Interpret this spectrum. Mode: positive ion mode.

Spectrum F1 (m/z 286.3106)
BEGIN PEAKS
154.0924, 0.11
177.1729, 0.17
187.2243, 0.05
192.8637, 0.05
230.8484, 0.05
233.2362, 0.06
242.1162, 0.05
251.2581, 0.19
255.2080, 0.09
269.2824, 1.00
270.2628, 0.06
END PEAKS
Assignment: Tentative composition C18H40NO+. Estimated probability 0.79. It comes off at 1960 s.

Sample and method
Sample origin: Mus musculus; MERS coronavirus
Instrument: LTQ Orbitrap Velos
Study design: Lipidomics of lungs from hDPP4 transgenic mice infected with mouse-adapted icMERS-CoV at two doses, compared with mock-infected controls, sampled on days 2, 4 and 7. The study is part of a multi-omics compendium of host responses to viral infection.
Treatment: icMERS-CoV MA1 infection, 5x10^6 pfu
Strain: C57BL/6J-hDPP4
Method: lipidomics LC-MS/MS positive mode, LTQ Orbitrap Velos, HSS T3
Time: day 7
Dose: 5x10^6 pfu
Material: lung
Project: Mouse lung lipidome response to an icMERS coronavirus MM001
Accession: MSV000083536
